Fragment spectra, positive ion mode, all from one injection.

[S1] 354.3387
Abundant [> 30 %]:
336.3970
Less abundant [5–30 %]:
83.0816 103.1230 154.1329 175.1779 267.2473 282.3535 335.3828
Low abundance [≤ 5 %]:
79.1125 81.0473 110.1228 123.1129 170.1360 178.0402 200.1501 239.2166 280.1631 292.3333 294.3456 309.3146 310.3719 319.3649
Best ion formula, uncertain: C22H44NO2+. Some main peaks are unassigned, so the spectrum may be mixed. tR 482 s.

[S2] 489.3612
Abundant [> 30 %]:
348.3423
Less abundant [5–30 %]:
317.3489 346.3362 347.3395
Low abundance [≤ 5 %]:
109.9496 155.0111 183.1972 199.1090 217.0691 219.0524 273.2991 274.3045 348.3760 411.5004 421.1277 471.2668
Best ion formula, uncertain: C30H49O5+. This scan alone may not settle the call. Some main peaks are unassigned, so the spectrum may be mixed. tR 486 s.

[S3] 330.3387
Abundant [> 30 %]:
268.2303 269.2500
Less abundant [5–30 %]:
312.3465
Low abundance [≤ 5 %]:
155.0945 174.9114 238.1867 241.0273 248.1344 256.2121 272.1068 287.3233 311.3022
Best ion formula, uncertain: C20H44NO2+. Some main peaks are unassigned, so the spectrum may be mixed. tR 495 s.

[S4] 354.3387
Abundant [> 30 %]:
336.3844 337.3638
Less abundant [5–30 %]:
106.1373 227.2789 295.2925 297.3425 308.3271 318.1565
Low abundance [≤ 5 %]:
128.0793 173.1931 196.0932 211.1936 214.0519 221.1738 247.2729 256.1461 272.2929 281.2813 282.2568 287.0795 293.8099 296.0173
Best ion formula, uncertain: C22H44NO2+. This scan alone may not settle the call. Some main peaks are unassigned, so the spectrum may be mixed. tR 498 s.

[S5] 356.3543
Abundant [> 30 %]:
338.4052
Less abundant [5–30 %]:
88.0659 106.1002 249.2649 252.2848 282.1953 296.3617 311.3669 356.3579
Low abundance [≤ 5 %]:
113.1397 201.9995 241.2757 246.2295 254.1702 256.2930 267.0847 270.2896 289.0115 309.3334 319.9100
Best ion formula, uncertain: C22H46NO2+. Some main peaks are unassigned, so the spectrum may be mixed. tR 499 s.

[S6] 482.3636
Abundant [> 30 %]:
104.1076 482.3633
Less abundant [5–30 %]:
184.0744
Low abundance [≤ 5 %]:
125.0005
Probably LPC O-16:0, C24H52NO6P, as [M+H]+. Estimated probability 0.84. tR 504 s.
Annotated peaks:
- 104.1076 = C5H14NO+
- 184.0744 = C5H15NO4P+
- 482.3633 = precursor

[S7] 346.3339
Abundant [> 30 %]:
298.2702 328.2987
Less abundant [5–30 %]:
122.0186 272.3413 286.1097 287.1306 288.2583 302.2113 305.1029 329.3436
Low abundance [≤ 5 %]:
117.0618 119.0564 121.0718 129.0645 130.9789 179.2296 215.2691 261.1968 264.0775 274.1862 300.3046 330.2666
Best ion formula, uncertain: C20H44NO3+. Some main peaks are unassigned, so the spectrum may be mixed. tR 506 s.

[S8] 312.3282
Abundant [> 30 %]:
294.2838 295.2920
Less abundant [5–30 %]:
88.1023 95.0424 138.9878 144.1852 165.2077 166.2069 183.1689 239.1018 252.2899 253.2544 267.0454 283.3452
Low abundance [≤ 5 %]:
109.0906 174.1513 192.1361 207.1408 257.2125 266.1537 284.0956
Best ion formula, uncertain: C20H42NO+. This scan alone may not settle the call. Some main peaks are unassigned, so the spectrum may be mixed. tR 507 s.

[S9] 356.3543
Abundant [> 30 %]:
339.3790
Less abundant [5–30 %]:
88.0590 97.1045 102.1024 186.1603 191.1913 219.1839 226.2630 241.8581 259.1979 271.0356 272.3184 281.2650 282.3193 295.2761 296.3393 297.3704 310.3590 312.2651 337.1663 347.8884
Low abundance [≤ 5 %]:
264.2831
Best ion formula, uncertain: C22H46NO2+. tR 509 s.

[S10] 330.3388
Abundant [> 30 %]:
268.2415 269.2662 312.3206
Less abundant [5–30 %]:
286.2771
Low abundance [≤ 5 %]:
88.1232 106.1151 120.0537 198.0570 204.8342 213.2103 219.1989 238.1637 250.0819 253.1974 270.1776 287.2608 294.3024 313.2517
Best ion formula, uncertain: C20H44NO2+. Some main peaks are unassigned, so the spectrum may be mixed. tR 514 s.

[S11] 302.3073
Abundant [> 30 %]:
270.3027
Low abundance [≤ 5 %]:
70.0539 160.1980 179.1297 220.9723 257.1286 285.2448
The ion is C18H40NO2+. Some main peaks are unassigned, so the spectrum may be mixed. tR 514 s.

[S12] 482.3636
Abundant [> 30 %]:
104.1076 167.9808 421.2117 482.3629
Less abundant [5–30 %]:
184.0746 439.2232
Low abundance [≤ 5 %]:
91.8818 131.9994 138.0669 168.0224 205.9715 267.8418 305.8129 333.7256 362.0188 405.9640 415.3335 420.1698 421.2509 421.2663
The ion is C24H53NO6P+. This scan alone may not settle the call. tR 514 s.

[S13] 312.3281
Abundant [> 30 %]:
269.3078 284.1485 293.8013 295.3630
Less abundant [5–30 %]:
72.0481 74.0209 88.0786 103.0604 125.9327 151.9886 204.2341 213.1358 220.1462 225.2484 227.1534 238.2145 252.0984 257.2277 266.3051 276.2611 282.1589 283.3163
Best ion formula, uncertain: C20H42NO+. This scan alone may not settle the call. Some main peaks are unassigned, so the spectrum may be mixed. tR 517 s.

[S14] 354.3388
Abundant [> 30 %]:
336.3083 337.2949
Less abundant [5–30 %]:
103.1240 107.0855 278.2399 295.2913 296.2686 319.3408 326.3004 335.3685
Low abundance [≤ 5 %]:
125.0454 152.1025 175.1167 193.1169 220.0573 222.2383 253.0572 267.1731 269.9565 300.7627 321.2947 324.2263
Best ion formula, uncertain: C22H44NO2+. This scan alone may not settle the call. Some main peaks are unassigned, so the spectrum may be mixed. tR 519 s.

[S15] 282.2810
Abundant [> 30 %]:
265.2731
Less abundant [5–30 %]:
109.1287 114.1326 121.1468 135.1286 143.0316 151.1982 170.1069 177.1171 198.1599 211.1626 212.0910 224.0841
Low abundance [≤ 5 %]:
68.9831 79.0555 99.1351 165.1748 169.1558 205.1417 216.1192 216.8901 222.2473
Best ion formula, uncertain: C18H36NO+. This scan alone may not settle the call. Some main peaks are unassigned, so the spectrum may be mixed. tR 520 s.

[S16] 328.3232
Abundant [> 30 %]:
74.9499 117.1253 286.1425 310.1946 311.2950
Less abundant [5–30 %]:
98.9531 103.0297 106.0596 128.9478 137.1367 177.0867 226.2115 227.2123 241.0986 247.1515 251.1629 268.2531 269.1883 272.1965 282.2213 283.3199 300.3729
Best ion formula, uncertain: C20H42NO2+. Some main peaks are unassigned, so the spectrum may be mixed. tR 522 s.

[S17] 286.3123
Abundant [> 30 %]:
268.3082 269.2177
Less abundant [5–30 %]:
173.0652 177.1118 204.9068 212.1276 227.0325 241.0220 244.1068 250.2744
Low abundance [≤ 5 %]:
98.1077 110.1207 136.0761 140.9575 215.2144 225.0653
Best ion formula, uncertain: C18H40NO+. This scan alone may not settle the call. Some main peaks are unassigned, so the spectrum may be mixed. tR 523 s.

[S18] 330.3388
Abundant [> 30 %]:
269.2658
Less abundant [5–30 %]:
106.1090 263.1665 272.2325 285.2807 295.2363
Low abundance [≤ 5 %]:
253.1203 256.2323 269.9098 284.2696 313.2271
Best ion formula, uncertain: C20H44NO2+. Some main peaks are unassigned, so the spectrum may be mixed. tR 524 s.

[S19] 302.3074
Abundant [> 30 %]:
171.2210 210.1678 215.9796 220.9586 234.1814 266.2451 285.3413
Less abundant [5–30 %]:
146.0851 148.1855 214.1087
Best ion formula, uncertain: C18H40NO2+. Some main peaks are unassigned, so the spectrum may be mixed. tR 525 s.

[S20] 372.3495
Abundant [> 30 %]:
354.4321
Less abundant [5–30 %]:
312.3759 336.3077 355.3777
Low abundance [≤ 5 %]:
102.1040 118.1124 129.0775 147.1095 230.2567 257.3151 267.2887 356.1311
The ion is C22H46NO3+. This scan alone may not settle the call. Some main peaks are unassigned, so the spectrum may be mixed. tR 526 s.

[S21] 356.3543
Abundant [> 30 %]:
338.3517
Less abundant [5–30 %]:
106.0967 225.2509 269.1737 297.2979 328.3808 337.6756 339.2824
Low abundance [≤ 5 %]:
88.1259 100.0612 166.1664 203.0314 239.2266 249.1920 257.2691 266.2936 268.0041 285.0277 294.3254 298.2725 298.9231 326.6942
Best ion formula, uncertain: C22H46NO2+. Some main peaks are unassigned, so the spectrum may be mixed. tR 529 s.

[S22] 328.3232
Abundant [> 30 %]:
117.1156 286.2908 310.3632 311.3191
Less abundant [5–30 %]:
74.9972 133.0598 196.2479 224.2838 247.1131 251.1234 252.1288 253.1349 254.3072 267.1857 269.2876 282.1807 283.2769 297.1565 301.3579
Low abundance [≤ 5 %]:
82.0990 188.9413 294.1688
Best ion formula, uncertain: C20H42NO2+. Some main peaks are unassigned, so the spectrum may be mixed. tR 532 s.

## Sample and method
Source: Homo sapiens
Instrument: LTQ Orbitrap Velos
This injection: material: cells; treatment: viral protein ORF3a plasmid; strain: HEK293T; time: 48 h
Project: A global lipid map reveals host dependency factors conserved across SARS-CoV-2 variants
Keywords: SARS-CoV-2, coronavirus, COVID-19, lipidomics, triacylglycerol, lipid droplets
